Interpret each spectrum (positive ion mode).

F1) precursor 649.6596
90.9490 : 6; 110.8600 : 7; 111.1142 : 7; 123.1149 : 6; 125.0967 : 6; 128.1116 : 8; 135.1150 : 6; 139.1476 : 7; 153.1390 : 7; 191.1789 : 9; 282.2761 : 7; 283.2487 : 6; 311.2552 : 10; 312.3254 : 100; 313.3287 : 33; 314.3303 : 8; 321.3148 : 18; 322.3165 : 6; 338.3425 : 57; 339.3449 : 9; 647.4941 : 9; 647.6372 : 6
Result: Fragments with one fitting formula: 153.1390 C9H17N2+, 139.1476 C10H19+, 125.0967 C8H13O+. It comes off at 9.2 min.

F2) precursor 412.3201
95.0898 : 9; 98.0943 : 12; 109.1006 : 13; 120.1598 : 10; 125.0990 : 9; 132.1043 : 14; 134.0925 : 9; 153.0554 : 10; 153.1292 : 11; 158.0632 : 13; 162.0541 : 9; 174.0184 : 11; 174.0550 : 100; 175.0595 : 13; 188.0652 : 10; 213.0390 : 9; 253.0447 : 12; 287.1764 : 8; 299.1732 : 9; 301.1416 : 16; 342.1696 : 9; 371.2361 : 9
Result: Ion formula C27H42NO2+; adduct and structure open. It comes off at 9.2 min.

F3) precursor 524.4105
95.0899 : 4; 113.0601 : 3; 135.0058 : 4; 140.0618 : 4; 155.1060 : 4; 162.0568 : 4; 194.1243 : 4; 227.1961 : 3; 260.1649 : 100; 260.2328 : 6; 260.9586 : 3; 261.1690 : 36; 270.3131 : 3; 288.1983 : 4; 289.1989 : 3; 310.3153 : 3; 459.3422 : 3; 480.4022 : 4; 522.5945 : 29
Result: Tentative composition C34H54NO3+. It comes off at 10.5 min.
Assigned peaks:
  260.1649 = C16H22NO2+

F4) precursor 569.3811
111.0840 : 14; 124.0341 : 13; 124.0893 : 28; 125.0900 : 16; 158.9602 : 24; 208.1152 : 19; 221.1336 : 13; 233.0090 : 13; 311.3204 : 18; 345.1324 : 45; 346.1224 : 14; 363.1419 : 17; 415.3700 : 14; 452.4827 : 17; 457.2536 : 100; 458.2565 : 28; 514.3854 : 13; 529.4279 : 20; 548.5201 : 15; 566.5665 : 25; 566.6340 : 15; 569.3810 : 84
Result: Tentative composition C33H54NaO6+. Much of the strong signal is not assigned to this ion. It comes off at 10.7 min.

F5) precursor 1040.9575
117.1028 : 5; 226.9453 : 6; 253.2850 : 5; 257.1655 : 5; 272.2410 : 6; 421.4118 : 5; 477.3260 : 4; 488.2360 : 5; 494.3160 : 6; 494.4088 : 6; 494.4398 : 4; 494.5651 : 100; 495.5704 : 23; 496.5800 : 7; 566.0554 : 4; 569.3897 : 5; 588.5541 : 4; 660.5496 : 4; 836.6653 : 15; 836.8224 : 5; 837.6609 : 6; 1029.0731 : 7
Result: Tentative composition C67H126NO6+. Class: Glycerolipids. It comes off at 10.7 min.
Assigned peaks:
  836.8224 = C57H106NO2+
  588.5541 = C35H74NO5+
  494.5651 = C34H72N+

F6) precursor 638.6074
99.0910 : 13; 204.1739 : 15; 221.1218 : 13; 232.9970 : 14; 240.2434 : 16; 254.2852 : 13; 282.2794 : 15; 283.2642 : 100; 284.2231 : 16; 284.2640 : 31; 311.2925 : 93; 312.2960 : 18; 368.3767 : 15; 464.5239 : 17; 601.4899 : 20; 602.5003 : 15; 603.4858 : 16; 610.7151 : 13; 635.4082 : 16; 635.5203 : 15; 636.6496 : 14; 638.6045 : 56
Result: Tentative composition C40H80NO4+. It comes off at 11.0 min.

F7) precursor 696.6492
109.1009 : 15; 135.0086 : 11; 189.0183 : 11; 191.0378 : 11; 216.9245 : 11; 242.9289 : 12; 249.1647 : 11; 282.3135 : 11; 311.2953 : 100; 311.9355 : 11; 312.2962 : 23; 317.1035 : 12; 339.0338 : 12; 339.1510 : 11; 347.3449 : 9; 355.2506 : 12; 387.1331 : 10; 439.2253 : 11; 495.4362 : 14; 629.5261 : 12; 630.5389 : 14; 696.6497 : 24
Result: Tentative composition C43H86NO5+. It comes off at 12.3 min.

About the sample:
Source given for the study: Pseudomonas aeruginosa group
Instrument: maXis
This injection: material: sputum culture in artificial CF medium; health: cystic fibrosis; setting: pH 5.5
Project: WinCF pH Experiments
Tags: cystic fibrosis
